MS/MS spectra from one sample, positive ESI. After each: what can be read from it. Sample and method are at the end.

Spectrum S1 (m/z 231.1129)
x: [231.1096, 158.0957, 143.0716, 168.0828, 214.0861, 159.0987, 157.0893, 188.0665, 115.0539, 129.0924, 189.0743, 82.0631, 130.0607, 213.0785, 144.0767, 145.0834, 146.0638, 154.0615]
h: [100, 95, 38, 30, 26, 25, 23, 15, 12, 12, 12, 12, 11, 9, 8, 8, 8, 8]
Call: Neutral losses: NH3 to 214.0861. Fragments with one fitting formula: 158.0957 C11H12N+, 115.0539 C9H7+. tR 2.2 min.

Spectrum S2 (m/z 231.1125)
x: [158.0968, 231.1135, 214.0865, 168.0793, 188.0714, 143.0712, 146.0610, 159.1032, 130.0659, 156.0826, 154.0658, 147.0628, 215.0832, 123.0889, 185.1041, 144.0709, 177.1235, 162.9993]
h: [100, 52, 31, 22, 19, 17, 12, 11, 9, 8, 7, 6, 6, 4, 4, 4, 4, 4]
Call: [M+H]+ of C13H14N2O2, probably Tetrahydroharman-3-carboxylic acid, CC1NC(C(=O)O)Cc2c1[nH]c1ccccc21. Likely class: Harmala alkaloids. A better scan would help confirm this. tR 2.2 min.
Chance of each structure for C13H14N2O2 [M+H]+: 0.80 Tetrahydroharman-3-carboxylic acid, CC1NC(C(=O)O)Cc2c1[nH]c1ccccc21; 0.20 none of these
Annotated peaks: 154.0658: C11H8N+ (loss of C2H7NO2); 158.0968: C11H12N+ (loss of C2H3NO2); 168.0793: C12H10N+ (loss of CH5NO2); 188.0714: C11H10NO2+ (loss of C2H5N); 214.0865: C13H12NO2+ (loss of NH3); 231.1135: precursor

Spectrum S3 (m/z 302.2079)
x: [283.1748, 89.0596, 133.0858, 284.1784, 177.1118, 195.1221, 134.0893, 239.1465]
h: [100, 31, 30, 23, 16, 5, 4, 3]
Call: Reads as magnesium adduct ion (MgC16H31O2Na+). tR 2.2 min.

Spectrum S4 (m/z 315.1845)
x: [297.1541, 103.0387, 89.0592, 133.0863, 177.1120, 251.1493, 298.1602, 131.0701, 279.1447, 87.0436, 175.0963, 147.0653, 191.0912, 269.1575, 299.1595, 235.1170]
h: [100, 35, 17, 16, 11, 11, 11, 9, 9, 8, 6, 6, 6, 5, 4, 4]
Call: Reads as magnesium adduct ion (MgC15H31O3S+). tR 2.3 min.

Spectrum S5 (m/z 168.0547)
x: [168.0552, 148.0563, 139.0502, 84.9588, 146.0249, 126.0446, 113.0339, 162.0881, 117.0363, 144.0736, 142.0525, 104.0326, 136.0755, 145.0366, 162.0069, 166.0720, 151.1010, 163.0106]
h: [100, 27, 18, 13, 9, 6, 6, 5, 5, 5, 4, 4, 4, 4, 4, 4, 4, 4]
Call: Neutral losses: C2H2O to 126.0446. tR 2.3 min.

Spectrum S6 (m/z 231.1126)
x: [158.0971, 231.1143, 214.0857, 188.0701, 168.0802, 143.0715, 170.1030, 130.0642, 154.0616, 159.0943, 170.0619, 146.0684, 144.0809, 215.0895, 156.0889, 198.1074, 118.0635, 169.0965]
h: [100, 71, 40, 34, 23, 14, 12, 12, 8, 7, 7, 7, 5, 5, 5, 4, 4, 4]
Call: Neutral losses: NH3 to 214.0857. Tentative formulas, best first: C13H15N2O2+ (score 0.97, explains 55%). The first would be C13H14N2O2 as [M+H]+. Under C13H15N2O2+: main product ions: 214.0857 C13H12NO2+, 188.0701 C11H10NO2+, 168.0802 C12H10N+, 158.0971 C11H12N+, 144.0809 C10H10N+, 130.0642 C9H8N+. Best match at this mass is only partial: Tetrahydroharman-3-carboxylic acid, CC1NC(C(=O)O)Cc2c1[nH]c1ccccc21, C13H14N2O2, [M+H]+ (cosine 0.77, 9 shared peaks). tR 2.3 min.

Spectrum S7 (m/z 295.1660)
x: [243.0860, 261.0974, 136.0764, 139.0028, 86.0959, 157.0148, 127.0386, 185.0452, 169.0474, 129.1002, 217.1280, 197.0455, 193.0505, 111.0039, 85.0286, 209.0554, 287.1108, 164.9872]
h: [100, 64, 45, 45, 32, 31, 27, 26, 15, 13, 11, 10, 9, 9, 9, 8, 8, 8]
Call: The ion is C15H23N2O4+. A better scan would help confirm this. tR 2.3 min.

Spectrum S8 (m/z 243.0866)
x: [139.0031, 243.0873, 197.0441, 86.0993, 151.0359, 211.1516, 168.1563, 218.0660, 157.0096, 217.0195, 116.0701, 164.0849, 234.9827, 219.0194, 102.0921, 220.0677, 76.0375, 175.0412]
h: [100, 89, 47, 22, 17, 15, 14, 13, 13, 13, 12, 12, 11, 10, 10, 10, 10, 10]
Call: Best ion formula, uncertain: C11H15O6+. A better scan would help confirm this. tR 2.3 min.

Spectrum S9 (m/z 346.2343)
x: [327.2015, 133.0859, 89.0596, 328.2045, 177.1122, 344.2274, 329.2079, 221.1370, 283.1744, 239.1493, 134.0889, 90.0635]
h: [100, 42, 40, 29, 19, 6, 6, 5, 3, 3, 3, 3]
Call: Fragments with one fitting formula: 89.0596 C4H9O2+. tR 2.4 min.

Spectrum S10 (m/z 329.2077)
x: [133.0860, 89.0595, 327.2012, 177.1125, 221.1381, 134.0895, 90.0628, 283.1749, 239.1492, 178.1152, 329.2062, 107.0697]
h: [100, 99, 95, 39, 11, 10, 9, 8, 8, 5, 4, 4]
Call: Fragments with one fitting formula: 89.0595 C4H9O2+. tR 2.4 min.

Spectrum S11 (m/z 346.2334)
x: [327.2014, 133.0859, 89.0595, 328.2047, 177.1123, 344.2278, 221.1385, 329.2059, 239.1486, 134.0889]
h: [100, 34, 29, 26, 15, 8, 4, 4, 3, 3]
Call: Fragments with one fitting formula: 89.0595 C4H9O2+. tR 2.4 min.

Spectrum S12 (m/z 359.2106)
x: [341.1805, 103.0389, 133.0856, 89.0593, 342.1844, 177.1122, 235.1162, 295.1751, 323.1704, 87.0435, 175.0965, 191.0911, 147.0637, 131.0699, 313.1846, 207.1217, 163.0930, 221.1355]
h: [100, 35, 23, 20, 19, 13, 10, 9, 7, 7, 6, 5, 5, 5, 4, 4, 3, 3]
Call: Reads as magnesium adduct ion (MgC17H35O4S+). tR 2.4 min.

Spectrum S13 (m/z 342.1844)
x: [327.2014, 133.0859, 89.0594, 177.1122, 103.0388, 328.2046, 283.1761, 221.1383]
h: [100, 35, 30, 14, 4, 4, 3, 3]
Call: Reads as magnesium adduct ion (MgC18H28N3S+). tR 2.4 min.

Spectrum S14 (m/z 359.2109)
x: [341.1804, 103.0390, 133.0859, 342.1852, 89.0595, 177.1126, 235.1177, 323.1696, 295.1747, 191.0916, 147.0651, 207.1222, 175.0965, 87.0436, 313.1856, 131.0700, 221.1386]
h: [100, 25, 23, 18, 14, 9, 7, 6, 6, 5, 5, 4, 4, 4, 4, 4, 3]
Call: Reads as magnesium adduct ion (MgC17H35O4S+). tR 2.4 min.

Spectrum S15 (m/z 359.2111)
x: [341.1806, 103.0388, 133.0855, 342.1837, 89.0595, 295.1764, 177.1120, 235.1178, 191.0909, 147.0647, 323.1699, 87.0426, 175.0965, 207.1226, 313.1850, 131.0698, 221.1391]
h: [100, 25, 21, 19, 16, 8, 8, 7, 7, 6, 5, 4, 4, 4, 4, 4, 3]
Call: Reads as magnesium adduct ion (MgC17H35O4S+). tR 2.4 min.

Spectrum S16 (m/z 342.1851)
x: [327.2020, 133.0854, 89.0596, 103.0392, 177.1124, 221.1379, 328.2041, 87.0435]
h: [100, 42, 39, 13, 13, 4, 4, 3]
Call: Reads as magnesium adduct ion (MgC18H28N3S+). tR 2.4 min.

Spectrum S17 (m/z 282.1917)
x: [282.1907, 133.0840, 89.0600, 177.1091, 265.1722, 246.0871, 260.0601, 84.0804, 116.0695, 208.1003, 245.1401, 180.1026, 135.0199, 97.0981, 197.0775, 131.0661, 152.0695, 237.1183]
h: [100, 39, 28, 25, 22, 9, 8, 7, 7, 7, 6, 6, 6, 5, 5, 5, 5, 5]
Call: The ion is C12H28NO6+. A better scan would help confirm this. tR 2.5 min.

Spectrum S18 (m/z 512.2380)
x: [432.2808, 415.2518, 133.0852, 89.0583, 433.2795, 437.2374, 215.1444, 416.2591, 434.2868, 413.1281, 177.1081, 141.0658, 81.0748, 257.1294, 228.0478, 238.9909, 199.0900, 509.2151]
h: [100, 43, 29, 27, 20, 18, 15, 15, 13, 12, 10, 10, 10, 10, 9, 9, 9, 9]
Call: Best ion formula, uncertain: C18H42NO13S+. A better scan would help confirm this. tR 2.5 min.

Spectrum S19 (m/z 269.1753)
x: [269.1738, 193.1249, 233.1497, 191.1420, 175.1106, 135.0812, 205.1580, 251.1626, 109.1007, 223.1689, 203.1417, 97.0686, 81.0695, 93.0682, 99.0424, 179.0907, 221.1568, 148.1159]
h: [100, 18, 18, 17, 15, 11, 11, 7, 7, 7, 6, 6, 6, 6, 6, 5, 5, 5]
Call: The ion is C15H25O4+. tR 2.5 min.

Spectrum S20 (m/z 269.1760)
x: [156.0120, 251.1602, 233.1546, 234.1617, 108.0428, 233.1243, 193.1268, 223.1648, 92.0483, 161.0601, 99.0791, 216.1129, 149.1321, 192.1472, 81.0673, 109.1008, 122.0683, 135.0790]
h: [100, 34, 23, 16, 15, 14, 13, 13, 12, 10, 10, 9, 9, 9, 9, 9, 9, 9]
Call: The ion is C15H25O4+. A better scan would help confirm this. Some main peaks are unassigned, so the spectrum may be mixed. tR 2.5 min.

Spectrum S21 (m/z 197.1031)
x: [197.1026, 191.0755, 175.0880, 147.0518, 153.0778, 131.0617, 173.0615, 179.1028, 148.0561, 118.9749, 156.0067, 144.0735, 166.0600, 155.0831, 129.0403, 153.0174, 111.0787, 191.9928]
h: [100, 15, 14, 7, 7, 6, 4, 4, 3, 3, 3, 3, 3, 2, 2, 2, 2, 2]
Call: Neutral losses: CH5N to 166.0600, C5H8 to 129.0403. tR 2.5 min.

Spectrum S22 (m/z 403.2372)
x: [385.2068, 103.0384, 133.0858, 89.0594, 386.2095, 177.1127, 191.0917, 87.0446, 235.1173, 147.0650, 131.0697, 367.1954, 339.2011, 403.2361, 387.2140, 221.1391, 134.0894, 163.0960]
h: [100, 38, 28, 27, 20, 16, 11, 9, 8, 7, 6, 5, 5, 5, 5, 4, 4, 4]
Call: Reads as magnesium adduct ion (MgC14H36N4O6Na+). tR 2.5 min.

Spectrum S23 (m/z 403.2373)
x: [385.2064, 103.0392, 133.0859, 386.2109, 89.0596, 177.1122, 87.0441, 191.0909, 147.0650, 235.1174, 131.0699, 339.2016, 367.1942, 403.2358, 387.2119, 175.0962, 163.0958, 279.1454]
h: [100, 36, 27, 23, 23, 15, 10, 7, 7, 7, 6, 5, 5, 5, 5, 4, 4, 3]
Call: Reads as magnesium adduct ion (MgC14H36N4O6Na+). tR 2.6 min.

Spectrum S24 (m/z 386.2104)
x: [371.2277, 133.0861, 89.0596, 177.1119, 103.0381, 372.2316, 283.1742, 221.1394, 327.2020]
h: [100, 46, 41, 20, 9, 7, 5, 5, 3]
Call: Reads as magnesium adduct ion (MgC13H34N2O9+). A better scan would help confirm this. tR 2.6 min.

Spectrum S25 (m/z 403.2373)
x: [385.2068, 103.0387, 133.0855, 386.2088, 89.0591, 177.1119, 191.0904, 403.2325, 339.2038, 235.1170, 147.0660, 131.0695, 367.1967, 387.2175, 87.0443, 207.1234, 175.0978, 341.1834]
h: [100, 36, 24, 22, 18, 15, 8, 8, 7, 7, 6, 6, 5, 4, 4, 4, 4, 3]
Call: Reads as magnesium adduct ion (MgC14H36N4O6Na+). tR 2.6 min.

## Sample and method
Organism: Homo sapiens
Acquired on: maXis
Preparation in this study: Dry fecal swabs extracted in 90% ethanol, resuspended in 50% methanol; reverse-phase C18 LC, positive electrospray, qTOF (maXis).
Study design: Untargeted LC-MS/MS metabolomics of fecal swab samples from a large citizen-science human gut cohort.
Material: feces
Extract: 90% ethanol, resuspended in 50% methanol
Title: AmericanGut3K dataset
Repository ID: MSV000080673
